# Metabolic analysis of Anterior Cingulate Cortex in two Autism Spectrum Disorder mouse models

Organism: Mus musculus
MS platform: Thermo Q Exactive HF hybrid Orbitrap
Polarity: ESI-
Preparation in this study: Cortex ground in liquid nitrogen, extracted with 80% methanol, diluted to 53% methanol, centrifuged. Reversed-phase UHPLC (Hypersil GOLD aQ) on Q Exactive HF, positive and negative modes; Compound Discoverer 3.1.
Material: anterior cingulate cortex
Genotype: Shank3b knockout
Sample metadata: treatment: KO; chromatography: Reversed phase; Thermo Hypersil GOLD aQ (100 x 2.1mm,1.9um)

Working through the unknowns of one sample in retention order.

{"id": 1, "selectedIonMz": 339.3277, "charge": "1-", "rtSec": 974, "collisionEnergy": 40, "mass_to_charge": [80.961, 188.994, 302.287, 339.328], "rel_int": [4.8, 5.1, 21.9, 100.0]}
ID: Ion formula C22H43O2-; adduct and structure open.

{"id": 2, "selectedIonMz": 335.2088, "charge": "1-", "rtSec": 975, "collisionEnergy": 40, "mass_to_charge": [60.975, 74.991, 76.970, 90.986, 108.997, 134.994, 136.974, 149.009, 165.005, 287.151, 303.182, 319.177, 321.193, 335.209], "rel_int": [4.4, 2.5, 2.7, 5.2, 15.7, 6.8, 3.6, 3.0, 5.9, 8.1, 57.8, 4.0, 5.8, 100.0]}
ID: Precursor loses CH4O to 303.182. Candidate ion formulas, none certain: C16H31O7-, score 0.87. If right, neutral C16H32O7, [M-H]-. Under C16H31O7-: main product ions: 321.193 C15H29O7-, 319.177 C15H27O7-, 303.182 C15H27O6-, 287.151 C14H23O6-, 165.005 C4H5O7-, 149.009 C4H5O6-, 136.974 C2HO7-, 134.994 C3H3O6-. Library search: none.

{"id": 3, "selectedIonMz": 232.0474, "charge": "1-", "rtSec": 975, "collisionEnergy": 40, "mass_to_charge": [59.014, 121.847, 142.925, 149.129, 172.128, 232.048], "rel_int": [96.3, 9.5, 13.3, 9.7, 11.0, 100.0], "annotation": ["C2H3O2-", "", "", "", "", "precursor"]}
ID: Best ion formula, uncertain: C8H10NO7-. A better scan would help confirm this.
Ranked candidates for C8H11NO7 [M-H]-: 2,3-diacetyloxy-4-amino-4-oxobutanoic acid, CC(=O)OC(C(N)=O)C(OC(C)=O)C(=O)O (17%); CC(=O)OC1COC2C(O[N+](=O)[O-])COC12 (4%); other (79%)

{"id": 4, "selectedIonMz": 728.5629, "charge": "1-", "rtSec": 975, "collisionEnergy": 40, "mass_to_charge": [76.907, 78.959, 145.105, 250.018, 255.235, 281.249, 282.251, 283.265, 284.271, 302.270, 302.312, 309.282], "rel_int": [7.0, 15.4, 7.8, 7.9, 23.7, 100.0, 10.8, 9.5, 7.8, 16.5, 22.1, 20.4], "annotation": ["", "O3P-", "", "", "C16H31O2-", "C18H33O2-", "", "C18H35O2-", "", "", "", "C20H37O2-"]}
ID: C41H79NO7P-; most likely C41H80NO7P as [M-H]-. No structure assigned. Class: Glycerophospholipids.

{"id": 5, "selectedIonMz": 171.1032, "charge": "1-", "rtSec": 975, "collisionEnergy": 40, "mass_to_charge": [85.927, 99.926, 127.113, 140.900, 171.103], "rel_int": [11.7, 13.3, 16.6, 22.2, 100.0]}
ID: Ion formula C9H15O3-; adduct and structure open. The spectrum may be mixed.

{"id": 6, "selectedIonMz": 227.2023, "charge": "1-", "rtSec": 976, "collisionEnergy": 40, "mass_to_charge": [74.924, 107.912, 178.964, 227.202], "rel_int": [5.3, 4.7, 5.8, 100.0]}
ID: Best ion formula, uncertain: C14H27O2-.

{"id": 7, "selectedIonMz": 838.5399, "charge": "1-", "rtSec": 976, "collisionEnergy": 40, "mass_to_charge": [59.014, 78.959, 149.109, 196.039, 224.825, 281.249, 283.267, 302.275, 302.315, 327.233, 331.262, 751.528], "rel_int": [21.5, 30.5, 11.9, 12.7, 13.5, 100.0, 19.6, 27.9, 28.0, 48.0, 16.1, 15.3], "annotation": ["C2H3O2-", "O3P-", "", "C5H11NO5P-", "", "C18H33O2-", "", "", "", "", "", ""]}
ID: Ion formula C49H77NO8P-; adduct and structure open. Class: Glycerophospholipids. A better scan would help confirm this.

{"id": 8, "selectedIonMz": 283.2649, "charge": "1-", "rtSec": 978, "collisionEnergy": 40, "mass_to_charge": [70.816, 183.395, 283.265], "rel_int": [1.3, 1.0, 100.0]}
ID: Best ion formula, uncertain: C18H35O2-. A better scan would help confirm this.

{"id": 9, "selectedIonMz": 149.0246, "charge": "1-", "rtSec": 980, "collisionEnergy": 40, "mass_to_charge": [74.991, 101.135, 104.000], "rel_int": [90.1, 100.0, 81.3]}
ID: Best ion formula, uncertain: C8H5O3-. The spectrum may be mixed.

{"id": 10, "selectedIonMz": 841.5058, "charge": "1-", "rtSec": 984, "collisionEnergy": 40, "mass_to_charge": [302.272, 302.307, 303.234, 327.234, 841.503], "rel_int": [73.3, 75.0, 100.0, 92.8, 88.5], "annotation": ["", "", "C20H31O2-", "C22H31O2-", "precursor"]}
ID: C48H74O10P-; most likely C48H75O10P as [M-H]-. No structure assigned. Class: Glycerophospholipids.

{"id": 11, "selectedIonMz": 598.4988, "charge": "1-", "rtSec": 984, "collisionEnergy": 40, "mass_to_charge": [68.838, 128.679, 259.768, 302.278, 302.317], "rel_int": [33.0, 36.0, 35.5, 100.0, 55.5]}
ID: Ion formula C36H69ClNO3-; adduct and structure open. This ion alone may not settle the call. Much of the strong signal is not assigned to this ion.

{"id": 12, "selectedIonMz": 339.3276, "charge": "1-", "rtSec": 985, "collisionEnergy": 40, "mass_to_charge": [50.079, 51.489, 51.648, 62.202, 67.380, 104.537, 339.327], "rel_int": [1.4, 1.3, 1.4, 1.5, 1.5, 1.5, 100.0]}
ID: Best ion formula, uncertain: C22H43O2-. A better scan would help confirm this.

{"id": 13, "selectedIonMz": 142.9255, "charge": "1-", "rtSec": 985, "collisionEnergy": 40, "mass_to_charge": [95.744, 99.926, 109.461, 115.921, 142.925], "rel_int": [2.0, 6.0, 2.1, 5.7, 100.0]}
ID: Best ion formula, uncertain: C3BrN2-.

{"id": 14, "selectedIonMz": 239.0602, "charge": "1-", "rtSec": 986, "collisionEnergy": 40, "mass_to_charge": [59.014, 75.896, 77.048, 90.003, 223.029], "rel_int": [82.3, 9.8, 11.2, 10.9, 100.0], "annotation": ["C2H3O2-", "", "", "", "C7H11O6S-"]}
ID: Best ion formula, uncertain: C8H15O6S-. A better scan would help confirm this. The spectrum may be mixed.

{"id": 15, "selectedIonMz": 649.5543, "charge": "1-", "rtSec": 986, "collisionEnergy": 40, "mass_to_charge": [129.895, 131.083, 323.307, 367.299, 393.314], "rel_int": [9.5, 46.9, 23.1, 100.0, 14.8], "annotation": ["", "C5H11N2O2-", "C20H39N2O-", "C21H39N2O3-", "C23H41N2O3-"]}
ID: C39H73N2O5-; most likely C39H74N2O5 as [M-H]-. No structure assigned.
Ranked candidates for C39H74N2O5 [M-H]-: CCCCCCCCC=CCCCCCCCC(=O)OC(CCCCCCCC)CCCCCCC(=O)NC(CCCN)C(=O)O (11%); CCCCCCCCC=CCCCCCCCC(=O)OC(CCCCCCCCCCCCC)CC(=O)NC(CCCN)C(=O)O (in silico) (5%); other (84%)

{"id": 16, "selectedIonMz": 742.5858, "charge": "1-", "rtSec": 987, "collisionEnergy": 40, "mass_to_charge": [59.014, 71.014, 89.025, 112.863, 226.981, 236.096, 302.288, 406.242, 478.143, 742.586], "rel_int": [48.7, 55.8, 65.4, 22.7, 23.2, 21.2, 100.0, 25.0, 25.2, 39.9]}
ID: Best ion formula, uncertain: C42H80NO9-.

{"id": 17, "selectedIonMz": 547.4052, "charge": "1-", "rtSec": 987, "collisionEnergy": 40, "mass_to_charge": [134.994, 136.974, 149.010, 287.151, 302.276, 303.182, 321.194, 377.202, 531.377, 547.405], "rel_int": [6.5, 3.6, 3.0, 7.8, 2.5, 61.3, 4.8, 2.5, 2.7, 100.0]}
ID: Candidate ion formulas, none certain: C30H59O6S-, score 0.41. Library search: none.

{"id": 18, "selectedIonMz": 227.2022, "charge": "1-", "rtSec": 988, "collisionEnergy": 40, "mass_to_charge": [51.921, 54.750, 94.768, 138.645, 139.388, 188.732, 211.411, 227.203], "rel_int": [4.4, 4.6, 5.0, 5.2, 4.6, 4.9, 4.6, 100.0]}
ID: Best ion formula, uncertain: C14H27O2-. A better scan would help confirm this.

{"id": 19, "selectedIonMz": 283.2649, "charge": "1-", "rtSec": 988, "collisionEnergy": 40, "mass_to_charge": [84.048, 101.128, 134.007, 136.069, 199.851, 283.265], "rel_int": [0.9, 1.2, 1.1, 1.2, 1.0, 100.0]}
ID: Best ion formula, uncertain: C18H35O2-. May be an in-source fragment.

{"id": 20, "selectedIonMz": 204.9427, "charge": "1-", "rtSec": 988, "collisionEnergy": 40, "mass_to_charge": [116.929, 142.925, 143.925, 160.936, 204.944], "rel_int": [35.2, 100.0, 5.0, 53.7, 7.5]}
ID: Reads as inorganic or metal-containing ion.

{"id": 21, "selectedIonMz": 826.6799, "charge": "1-", "rtSec": 989, "collisionEnergy": 40, "mass_to_charge": [59.014, 89.024, 116.854, 121.972, 122.983, 195.141, 302.285, 302.319, 397.751, 508.682, 790.969, 826.680], "rel_int": [31.9, 37.7, 25.5, 25.5, 25.3, 28.9, 100.0, 24.8, 32.0, 26.5, 25.2, 41.1], "annotation": ["C2H3O2-", "C3H5O3-", "", "", "", "C12H19O2-", "", "", "", "", "", "precursor"]}
ID: Best ion formula, uncertain: C48H92NO9-.

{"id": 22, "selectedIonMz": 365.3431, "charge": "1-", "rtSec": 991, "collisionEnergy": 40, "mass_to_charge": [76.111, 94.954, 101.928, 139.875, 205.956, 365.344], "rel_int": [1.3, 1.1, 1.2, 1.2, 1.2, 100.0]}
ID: Best ion formula, uncertain: C24H45O2-.
